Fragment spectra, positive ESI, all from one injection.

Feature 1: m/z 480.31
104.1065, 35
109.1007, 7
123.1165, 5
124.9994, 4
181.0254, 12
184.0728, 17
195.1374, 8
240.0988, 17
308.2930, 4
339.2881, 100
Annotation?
Low-mass fragments fit 109.1007 C8H13+, 104.1065 C5H14NO+. Often a marker: 104.1065 (choline); isomers are possible. RT 1212 s.

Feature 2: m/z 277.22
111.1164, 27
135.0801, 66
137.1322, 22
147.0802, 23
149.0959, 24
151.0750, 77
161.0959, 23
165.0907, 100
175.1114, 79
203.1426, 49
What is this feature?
No confident match or formula. RT 1240 s.

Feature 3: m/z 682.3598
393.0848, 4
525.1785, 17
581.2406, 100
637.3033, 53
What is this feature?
No annotation. RT 1445 s.

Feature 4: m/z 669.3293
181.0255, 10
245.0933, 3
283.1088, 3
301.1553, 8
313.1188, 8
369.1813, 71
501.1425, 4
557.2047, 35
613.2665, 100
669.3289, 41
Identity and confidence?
Unknown. RT 1511 s.

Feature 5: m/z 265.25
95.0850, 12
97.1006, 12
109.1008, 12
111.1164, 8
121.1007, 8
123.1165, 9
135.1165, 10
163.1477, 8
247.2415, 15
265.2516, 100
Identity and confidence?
Unknown. RT 1411 s.

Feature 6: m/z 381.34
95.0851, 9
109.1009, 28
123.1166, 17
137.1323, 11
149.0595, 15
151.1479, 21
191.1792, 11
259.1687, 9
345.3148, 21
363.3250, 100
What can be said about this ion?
Low-mass fragments fit 151.1479 C11H19+, 137.1323 C10H17+, 123.1166 C9H15+, 109.1009 C8H13+, 95.0851 C7H11+. RT 1291 s.

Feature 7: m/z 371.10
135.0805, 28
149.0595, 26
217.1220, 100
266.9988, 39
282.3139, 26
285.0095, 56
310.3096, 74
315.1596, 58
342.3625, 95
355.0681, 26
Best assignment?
Low-mass fragments fit 135.0805 C9H11O+. RT 1578 s.

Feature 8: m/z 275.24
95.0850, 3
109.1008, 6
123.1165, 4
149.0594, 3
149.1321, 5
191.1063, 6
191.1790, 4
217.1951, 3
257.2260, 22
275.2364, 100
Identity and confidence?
Unassigned. RT 1281 s.

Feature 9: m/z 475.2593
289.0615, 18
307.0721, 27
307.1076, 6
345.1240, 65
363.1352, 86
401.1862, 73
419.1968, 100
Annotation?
No annotation. RT 1214 s.

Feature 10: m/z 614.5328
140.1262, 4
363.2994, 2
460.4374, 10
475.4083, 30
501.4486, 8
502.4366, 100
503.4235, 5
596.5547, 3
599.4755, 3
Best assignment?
Unassigned. RT 1339 s.

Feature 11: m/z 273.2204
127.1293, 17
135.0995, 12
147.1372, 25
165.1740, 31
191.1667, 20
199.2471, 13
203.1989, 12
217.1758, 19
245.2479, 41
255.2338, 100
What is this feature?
No confident match or formula. RT 1401 s.

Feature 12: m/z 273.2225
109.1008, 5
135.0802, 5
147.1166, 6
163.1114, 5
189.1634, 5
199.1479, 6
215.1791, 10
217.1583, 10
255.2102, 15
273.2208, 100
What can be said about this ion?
Low-mass fragments fit 163.1114 C11H15O+, 147.1166 C11H15+, 135.0802 C9H11O+, 109.1008 C8H13+. RT 1272 s.

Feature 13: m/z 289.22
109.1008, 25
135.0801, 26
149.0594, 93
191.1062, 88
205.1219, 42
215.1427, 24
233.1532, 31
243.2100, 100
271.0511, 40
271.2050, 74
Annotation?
Unknown. RT 1294 s.

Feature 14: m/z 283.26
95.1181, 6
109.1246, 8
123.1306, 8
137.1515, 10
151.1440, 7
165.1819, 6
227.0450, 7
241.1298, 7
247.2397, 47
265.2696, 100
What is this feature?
Unknown. RT 1200 s.

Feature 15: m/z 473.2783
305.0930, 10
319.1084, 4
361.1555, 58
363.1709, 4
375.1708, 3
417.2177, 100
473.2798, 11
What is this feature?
No confident match or formula. RT 1610 s.

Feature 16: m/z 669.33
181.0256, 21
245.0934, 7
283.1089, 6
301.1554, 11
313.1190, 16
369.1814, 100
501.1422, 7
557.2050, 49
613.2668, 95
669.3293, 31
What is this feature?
Not annotated. RT 1377 s.

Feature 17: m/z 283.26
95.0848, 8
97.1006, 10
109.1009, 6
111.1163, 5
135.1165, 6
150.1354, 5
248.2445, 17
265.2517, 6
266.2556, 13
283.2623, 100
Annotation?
No confident match or formula. RT 1370 s.

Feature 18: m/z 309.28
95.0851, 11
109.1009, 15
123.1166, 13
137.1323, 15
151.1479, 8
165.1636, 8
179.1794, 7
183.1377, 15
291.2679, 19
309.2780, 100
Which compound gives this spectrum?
Low-mass fragments fit 165.1636 C12H21+, 151.1479 C11H19+, 137.1323 C10H17+, 123.1166 C9H15+, 109.1009 C8H13+, 95.0851 C7H11+. RT 1584 s.

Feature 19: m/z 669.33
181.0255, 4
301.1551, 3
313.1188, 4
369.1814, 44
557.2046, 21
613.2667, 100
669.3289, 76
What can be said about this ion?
Not annotated. RT 1312 s.

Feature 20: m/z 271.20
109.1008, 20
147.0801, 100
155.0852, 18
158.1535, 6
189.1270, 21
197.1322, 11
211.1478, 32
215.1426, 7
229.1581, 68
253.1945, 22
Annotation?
Low-mass fragments fit 158.1535 C9H20NO+, 109.1008 C8H13+. RT 1322 s.

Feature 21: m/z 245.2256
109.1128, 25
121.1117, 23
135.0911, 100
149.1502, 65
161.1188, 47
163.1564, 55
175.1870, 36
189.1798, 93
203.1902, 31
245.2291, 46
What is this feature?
No annotation. RT 1162 s.

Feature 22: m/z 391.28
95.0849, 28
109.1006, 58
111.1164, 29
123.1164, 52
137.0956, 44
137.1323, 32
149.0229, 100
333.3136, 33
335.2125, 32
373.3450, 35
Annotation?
Low-mass fragments fit 137.1323 C10H17+, 137.0956 C9H13O+, 123.1164 C9H15+, 111.1164 C8H15+, 109.1006 C8H13+, 95.0849 C7H11+. RT 1615 s.

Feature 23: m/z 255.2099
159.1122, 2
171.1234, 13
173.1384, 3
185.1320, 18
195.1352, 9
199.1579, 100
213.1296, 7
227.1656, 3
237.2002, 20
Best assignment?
Unassigned. RT 1305 s.

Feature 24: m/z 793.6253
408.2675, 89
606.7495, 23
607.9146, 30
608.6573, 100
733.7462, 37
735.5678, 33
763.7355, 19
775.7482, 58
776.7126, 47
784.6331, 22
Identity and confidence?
Unknown. RT 1638 s.

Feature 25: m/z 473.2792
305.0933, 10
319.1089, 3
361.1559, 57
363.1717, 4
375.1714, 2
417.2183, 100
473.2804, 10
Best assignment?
Unknown. RT 1677 s.

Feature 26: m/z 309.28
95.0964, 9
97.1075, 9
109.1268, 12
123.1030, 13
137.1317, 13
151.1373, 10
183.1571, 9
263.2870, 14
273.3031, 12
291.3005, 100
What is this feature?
No annotation. RT 1648 s.

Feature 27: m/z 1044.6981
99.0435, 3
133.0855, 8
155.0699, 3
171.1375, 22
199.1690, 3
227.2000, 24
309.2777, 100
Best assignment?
Low-mass fragments fit 171.1375 C10H19O2+, 133.0855 C6H13O3+. RT 1359 s.

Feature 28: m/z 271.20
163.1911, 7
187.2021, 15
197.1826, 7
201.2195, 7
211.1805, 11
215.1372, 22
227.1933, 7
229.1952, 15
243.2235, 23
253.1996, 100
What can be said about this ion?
Unassigned. RT 1150 s.

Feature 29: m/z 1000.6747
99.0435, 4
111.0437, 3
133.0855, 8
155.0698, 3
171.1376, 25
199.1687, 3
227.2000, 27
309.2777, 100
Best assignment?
Low-mass fragments fit 171.1376 C10H19O2+, 133.0855 C6H13O3+. RT 1378 s.

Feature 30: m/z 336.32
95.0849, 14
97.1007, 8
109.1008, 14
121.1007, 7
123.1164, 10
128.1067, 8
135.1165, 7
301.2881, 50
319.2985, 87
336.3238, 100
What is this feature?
Low-mass fragments fit 135.1165 C10H15+, 128.1067 C7H14NO+, 123.1164 C9H15+, 121.1007 C9H13+, 109.1008 C8H13+, 97.1007 C7H13+, 95.0849 C7H11+. RT 1202 s.

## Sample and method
Source: Homo sapiens
Mass spectrometer: LTQ Orbitrap Velos
Study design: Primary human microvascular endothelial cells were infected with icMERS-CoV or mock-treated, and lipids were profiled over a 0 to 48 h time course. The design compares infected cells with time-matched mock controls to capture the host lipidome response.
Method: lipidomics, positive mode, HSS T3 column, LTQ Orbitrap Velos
Extract: MPLEx chloroform phase (lipids)
Material: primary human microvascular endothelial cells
Time: 36 h
Treatment: mock infection
Data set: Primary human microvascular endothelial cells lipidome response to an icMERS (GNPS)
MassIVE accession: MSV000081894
